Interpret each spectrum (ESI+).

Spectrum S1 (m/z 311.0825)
92.050 (29) "C6H6N+"
108.045 (37) "C6H6NO+"
110.060 (4) "C6H8NO+"
154.063 (10) "C6H8N3O2+"
155.069 (9)
156.013 (44) "C6H6NO2S+"
156.078 (100) "C6H10N3O2+"
157.081 (9)
173.059 (8)
218.024 (9) "C6H8N3O4S+ loss of C6H7N"
230.081 (7)
245.105 (16) "C12H13N4O2+ loss of H2O2S"
311.084 (18) "C12H15N4O4S+ (precursor)"
Result: Likely Sulfadimethoxine, COc1cc(NS(=O)(=O)c2ccc(N)cc2)nc(OC)n1 (C12H14N4O4S, [M+H]+). Class: Benzene and substituted derivatives. Confidence 0.79. RT 4.2 min.
Chance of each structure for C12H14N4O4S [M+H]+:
Sulfadimethoxine, COc1cc(NS(=O)(=O)c2ccc(N)cc2)nc(OC)n1: 0.79
sulphamoprine, COc1cc(OC)nc(NS(=O)(=O)c2ccc(N)cc2)n1: 0.09
Sulfadoxine, COc1ncnc(NS(=O)(=O)c2ccc(N)cc2)c1OC: 0.05
not listed: 0.07

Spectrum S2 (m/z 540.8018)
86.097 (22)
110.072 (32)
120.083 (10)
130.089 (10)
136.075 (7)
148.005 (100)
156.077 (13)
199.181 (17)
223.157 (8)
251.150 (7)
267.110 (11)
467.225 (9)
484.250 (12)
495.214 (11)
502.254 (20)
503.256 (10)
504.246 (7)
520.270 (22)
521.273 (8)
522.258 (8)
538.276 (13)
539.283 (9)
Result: Small ions: 130.089 C6H12NO2+, 86.097 C5H12N+. Possible markers: 86.097 (leucine or isoleucine immonium). RT 4.3 min.

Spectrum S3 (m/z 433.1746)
86.098 (6) "C5H12N+"
156.077 (6)
159.092 (18)
167.069 (6)
180.106 (10)
187.088 (7) "C11H11N2O+"
227.161 (7)
433.175 (100) "C23H26N2NaO5+ (precursor)"
Result: Tentatively COc1cc(C=CC(=O)NCCCCNC(=O)C=Cc2ccc(O)cc2)ccc1O (C23H26N2O5, [M+Na]+). Class: Cinnamic acids and derivatives. This ion alone may not settle the call. Confidence 0.69. RT 4.3 min.

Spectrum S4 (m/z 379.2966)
81.070 (14) "C6H9+"
123.117 (13) "C9H15+"
135.082 (15) "C9H11O+"
147.081 (49) "C10H11O+"
151.076 (30) "C9H11O2+"
157.103 (16) "C12H13+"
161.098 (23) "C11H13O+"
163.077 (40) "C10H11O2+"
171.118 (14) "C13H15+"
175.077 (34) "C11H11O2+"
175.113 (22) "C12H15O+"
185.098 (16) "C13H13O+"
189.093 (14) "C12H13O2+"
203.108 (20) "C13H15O2+"
227.180 (18)
245.192 (35) "C17H25O+"
255.175 (22)
273.186 (40)
344.260 (100) "C22H34NO2+ loss of H2O + NH3"
345.262 (23)
361.286 (88) "C22H37N2O2+ loss of H2O"
362.288 (17)
Result: Likely formula C22H38N2O3 ([M+H]+, ion C22H39N2O3+). Confidence 0.77. RT 5.1 min.

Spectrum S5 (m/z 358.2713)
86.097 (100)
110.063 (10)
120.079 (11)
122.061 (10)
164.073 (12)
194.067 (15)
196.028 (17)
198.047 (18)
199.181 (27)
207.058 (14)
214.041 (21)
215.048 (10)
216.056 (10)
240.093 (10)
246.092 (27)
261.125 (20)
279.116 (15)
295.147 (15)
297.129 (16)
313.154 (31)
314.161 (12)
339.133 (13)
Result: Likely formula C18H35N3O4 ([M+H]+, ion C18H36N3O4+). Some main peaks are unassigned, so the spectrum may be mixed. RT 3.7 min.

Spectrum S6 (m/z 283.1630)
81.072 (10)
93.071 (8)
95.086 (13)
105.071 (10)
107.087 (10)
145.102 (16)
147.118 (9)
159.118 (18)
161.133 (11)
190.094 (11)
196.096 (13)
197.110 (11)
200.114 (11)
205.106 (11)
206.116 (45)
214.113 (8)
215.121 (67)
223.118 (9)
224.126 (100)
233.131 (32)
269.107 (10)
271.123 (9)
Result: Small ions: 81.072 C6H9+. RT 5.2 min.

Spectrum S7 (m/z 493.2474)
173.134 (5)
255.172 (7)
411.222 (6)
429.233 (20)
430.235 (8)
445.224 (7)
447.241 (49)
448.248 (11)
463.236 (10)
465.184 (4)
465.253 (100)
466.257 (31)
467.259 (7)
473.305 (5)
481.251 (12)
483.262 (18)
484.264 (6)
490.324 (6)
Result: Precursor loses CO to 465.253, CH2O to 463.236, CH2O2 to 447.241, CH2O2 + H2O to 429.233. RT 5.2 min.

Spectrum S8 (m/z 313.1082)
91.056 (5) "C7H7+"
107.050 (8) "C7H7O+"
120.078 (8)
145.065 (7) "C10H9O+"
173.062 (13) "C11H9O2+"
197.097 (14) "C14H13O+"
204.093 (5)
207.079 (8)
210.068 (10)
211.073 (6)
221.099 (40) "C16H13O+ loss of C2H4O4"
225.092 (42) "C15H13O2+ loss of C3H4O3"
226.096 (7)
239.108 (8) "C16H15O2+ loss of C2H2O3"
249.092 (48) "C17H13O2+ loss of CH2O2 + H2O"
250.098 (11)
253.085 (12)
267.103 (100) "C17H15O3+ loss of CH2O2"
268.107 (14)
277.087 (19) "C18H13O3+ loss of 2 H2O"
295.098 (26) "C18H15O4+ loss of H2O"
296.100 (5)
Result: Likely formula C18H16O5 ([M+H]+, ion C18H17O5+). Confidence 0.88. RT 4.0 min.

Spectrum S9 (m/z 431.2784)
95.087 (5) "C7H11+"
105.069 (3)
109.100 (2)
119.084 (2)
121.100 (2)
133.099 (2)
145.105 (3)
147.117 (3) "C11H15+"
151.114 (2) "C10H15O+"
157.103 (3) "C12H13+"
159.117 (3) "C12H15+"
161.133 (3) "C12H17+"
213.166 (4) "C16H21+"
255.216 (2)
337.252 (3)
355.267 (8) "C24H35O2+ loss of H5NaO3"
411.219 (2)
429.261 (12)
431.278 (100) "C24H40NaO5+ (precursor)"
Result: Composition C24H40NaO5+; not identified further. Class: Steroids and steroid derivatives. Confidence 0.97. RT 5.2 min.

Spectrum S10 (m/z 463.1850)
72.083 (2)
120.082 (12) "C8H10N+"
130.066 (3) "C9H8N+"
135.081 (2)
136.075 (2)
143.119 (3) "C7H15N2O+"
152.059 (3)
156.081 (3)
159.093 (9) "C10H11N2+"
166.088 (3) "C9H12NO2+"
175.088 (8) "C10H11N2O+"
178.062 (2)
185.137 (2)
247.088 (2)
306.162 (3)
448.161 (4)
463.185 (100) "C24H28N2NaO6+ (precursor)"
Result: Likely Diferuloyl putrescine, COc1cc(C=CC(=O)NCCCCNC(=O)C=Cc2ccc(O)c(OC)c2)ccc1O (C24H28N2O6, [M+Na]+). Class: Cinnamic acids and derivatives. This ion alone may not settle the call. Confidence 0.88. RT 4.4 min.

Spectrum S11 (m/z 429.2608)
105.072 (4) "C8H9+"
133.102 (4) "C10H13+"
135.120 (4)
147.117 (7)
159.119 (6) "C12H15+"
161.134 (4) "C12H17+"
229.161 (4) "C16H21O+"
249.184 (4) "C14H26NaO2+"
355.263 (8) "C22H36NaO2+ loss of C2H2O3"
395.299 (4)
413.312 (11)
427.219 (5)
427.260 (4)
429.261 (100)
Result: Likely formula C24H38O5 ([M+Na]+, ion C24H38NaO5+). This scan alone may not settle the call. Confidence 0.84. RT 5.2 min.

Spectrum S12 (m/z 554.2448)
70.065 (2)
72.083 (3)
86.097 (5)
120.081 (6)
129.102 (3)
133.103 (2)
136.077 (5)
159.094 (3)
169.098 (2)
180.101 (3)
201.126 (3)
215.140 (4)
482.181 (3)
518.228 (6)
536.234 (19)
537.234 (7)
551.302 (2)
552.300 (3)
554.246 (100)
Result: Precursor loses H2O to 536.234, 2 H2O to 518.228. Small ions: 133.103 C10H13+, 86.097 C5H12N+, 72.083 C4H10N+, 70.065 C4H8N+. Possible markers: 86.097 (leucine or isoleucine immonium). RT 4.3 min.

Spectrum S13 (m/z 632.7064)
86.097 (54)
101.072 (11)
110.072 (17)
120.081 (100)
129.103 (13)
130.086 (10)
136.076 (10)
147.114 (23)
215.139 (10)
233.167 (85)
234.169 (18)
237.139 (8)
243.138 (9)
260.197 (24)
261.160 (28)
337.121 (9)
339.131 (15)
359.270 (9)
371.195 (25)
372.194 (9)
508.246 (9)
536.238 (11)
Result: Small ions: 101.072 C4H9N2O+, 86.097 C5H12N+. Possible markers: 86.097 (leucine or isoleucine immonium). RT 4.5 min.

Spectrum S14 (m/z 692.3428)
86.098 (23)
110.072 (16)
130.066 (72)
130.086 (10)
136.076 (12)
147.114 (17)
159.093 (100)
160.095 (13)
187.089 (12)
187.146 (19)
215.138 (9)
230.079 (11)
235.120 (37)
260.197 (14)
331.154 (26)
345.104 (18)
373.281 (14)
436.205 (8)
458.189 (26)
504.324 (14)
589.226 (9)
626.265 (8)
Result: Small ions: 86.098 C5H12N+. Possible markers: 86.098 (leucine or isoleucine immonium). RT 4.1 min.

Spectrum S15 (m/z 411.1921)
145.029 (46) "C9H5O2+"
147.046 (27) "C9H7O2+ coumaroyl acylium"
149.060 (4) "C9H9O2+"
177.056 (100) "C10H9O3+ feruloyl acylium"
178.059 (11)
218.116 (5)
235.060 (5) "C12H11O5+"
235.147 (5) "C13H19N2O2+"
265.155 (6) "C14H21N2O3+"
368.891 (4)
370.882 (8)
408.273 (5)
Result: Likely COc1cc(C=CC(=O)NCCCCNC(=O)C=Cc2ccc(O)cc2)ccc1O (C23H26N2O5, [M+H]+). Class: Cinnamic acids and derivatives. Confidence 0.71. RT 4.3 min.
Chance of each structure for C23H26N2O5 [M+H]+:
COc1cc(C=CC(=O)NCCCCNC(=O)C=Cc2ccc(O)cc2)ccc1O: 0.71
Coumaroyl feruloylputrescine, COc1cc(C=CC(=O)N(CCCCN)C(=O)C=Cc2ccc(O)cc2)ccc1O: 0.04
not listed: 0.25

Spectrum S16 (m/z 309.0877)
180.083 (4) "C13H10N+"
205.079 (5) "C14H9N2+"
206.084 (14)
207.092 (9) "C14H11N2+"
234.078 (5)
235.088 (7) "C15H11N2O+ loss of C2H2O3"
263.083 (100) "C16H11N2O2+ loss of CH2O2"
264.087 (16)
281.093 (17) "C16H13N2O3+ loss of CO"
309.087 (7) "C17H13N2O4+ (precursor)"
Result: Likely Flazin, O=C(O)c1cc2c([nH]c3ccccc32)c(-c2ccc(CO)o2)n1 (C17H12N2O4, [M+H]+). Class: Harmala alkaloids. Confidence 0.81. RT 4.4 min.
Chance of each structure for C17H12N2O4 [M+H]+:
Flazin, O=C(O)c1cc2c([nH]c3ccccc32)c(-c2ccc(CO)o2)n1: 0.81
not listed: 0.19

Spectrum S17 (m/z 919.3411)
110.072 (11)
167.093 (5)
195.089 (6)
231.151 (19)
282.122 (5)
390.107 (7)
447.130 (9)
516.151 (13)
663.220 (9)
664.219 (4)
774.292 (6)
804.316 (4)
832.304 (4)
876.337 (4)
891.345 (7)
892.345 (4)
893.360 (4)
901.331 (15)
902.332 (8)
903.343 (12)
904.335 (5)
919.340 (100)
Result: Precursor loses H2O to 901.331, CO to 891.345, HNCO to 876.337. RT 4.7 min.

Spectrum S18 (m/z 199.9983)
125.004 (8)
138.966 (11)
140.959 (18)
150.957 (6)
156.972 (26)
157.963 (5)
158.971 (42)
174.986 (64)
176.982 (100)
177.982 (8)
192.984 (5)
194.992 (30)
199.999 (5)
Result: Likely inorganic or metal-containing ion. Confidence 0.80. RT 4.6 min.

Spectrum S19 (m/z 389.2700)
95.086 (28) "C7H11+"
109.102 (25) "C8H13+"
133.102 (33) "C10H13+"
135.118 (28) "C10H15+"
145.101 (43) "C11H13+"
147.117 (37) "C11H15+"
157.103 (40) "C12H13+"
159.117 (56) "C12H15+"
161.134 (35) "C12H17+"
173.134 (30) "C13H17+"
185.134 (26) "C14H17+"
193.125 (32) "C12H17O2+"
197.134 (28) "C15H17+"
199.148 (31) "C15H19+"
209.135 (29) "C16H17+"
227.144 (36) "C16H19O+"
317.227 (25) "C24H29+ loss of H8O4"
335.239 (76) "C24H31O+ loss of 3 H2O"
336.241 (34)
353.249 (97) "C24H33O2+ loss of 2 H2O"
355.263 (100)
371.256 (30)
Result: Composition C24H37O4+; not identified further. Class: Steroids and steroid derivatives. Confidence 1.00. RT 5.2 min.

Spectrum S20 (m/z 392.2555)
86.097 (81) "C5H12N+"
87.100 (7)
120.082 (100) "C8H10N+"
121.084 (9)
130.087 (5) "C6H12NO2+"
166.089 (14) "C9H12NO2+"
199.182 (21) "C11H23N2O+"
233.166 (17) "C14H21N2O+"
279.173 (20) "C15H23N2O3+"
329.095 (5)
355.075 (7)
375.084 (5)
377.283 (4)
Result: [M+H]+ of C21H33N3O4; a weak lead is Leu-Ile-Phe, CCC(C)C(NC(=O)C(N)CC(C)C)C(=O)NC(Cc1ccccc1)C(=O)O or something close to it. Class: Polypeptides. Confidence 0.52. RT 4.0 min.
Chance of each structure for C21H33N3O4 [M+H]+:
Leu-Leu-Phe, CC(C)CC(N)C(=O)NC(CC(C)C)C(=O)NC(Cc1ccccc1)C(=O)O: 0.23
Ile-Leu-Phe, CCC(C)C(N)C(=O)NC(CC(C)C)C(=O)NC(Cc1ccccc1)C(=O)O: 0.04
Leu-Ile-Phe, CCC(C)C(NC(=O)C(N)CC(C)C)C(=O)NC(Cc1ccccc1)C(=O)O: 0.03
not listed: 0.70

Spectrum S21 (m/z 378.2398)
72.083 (18) "C4H10N+"
74.062 (4) "C3H8NO+"
86.097 (100) "C5H12N+"
110.073 (5) "C5H8N3+"
120.082 (76) "C8H10N+"
121.084 (7)
143.118 (4) "C7H15N2O+"
166.088 (16) "C9H12NO2+"
172.116 (12)
176.105 (8) "C6H14N3O3+"
185.167 (74) "C10H21N2O+"
186.167 (7)
213.162 (11) "C11H21N2O2+"
217.137 (8) "C13H17N2O+"
233.163 (6)
265.153 (6)
279.172 (8) "C15H23N2O3+ loss of C5H9NO"
Result: [M+H]+ of C20H31N3O4; a weak lead is Val-Ile-Phe, CCC(C)C(NC(=O)C(N)C(C)C)C(=O)NC(Cc1ccccc1)C(=O)O or something close to it. Class: Polypeptides. Confidence 0.52. RT 3.7 min.
Chance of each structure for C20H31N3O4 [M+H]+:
Val-Leu-Phe, CC(C)CC(NC(=O)C(N)C(C)C)C(=O)NC(Cc1ccccc1)C(=O)O: 0.19
Val-Ile-Phe, CCC(C)C(NC(=O)C(N)C(C)C)C(=O)NC(Cc1ccccc1)C(=O)O: 0.08
not listed: 0.73

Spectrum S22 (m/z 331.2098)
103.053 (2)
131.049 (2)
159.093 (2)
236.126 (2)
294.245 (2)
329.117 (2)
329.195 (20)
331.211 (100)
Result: Candidate ion formulas, none certain: C17H31O6+, score 0.09. RT 4.1 min.

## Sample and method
Species: Mus musculus
Instrument: maXis
Preparation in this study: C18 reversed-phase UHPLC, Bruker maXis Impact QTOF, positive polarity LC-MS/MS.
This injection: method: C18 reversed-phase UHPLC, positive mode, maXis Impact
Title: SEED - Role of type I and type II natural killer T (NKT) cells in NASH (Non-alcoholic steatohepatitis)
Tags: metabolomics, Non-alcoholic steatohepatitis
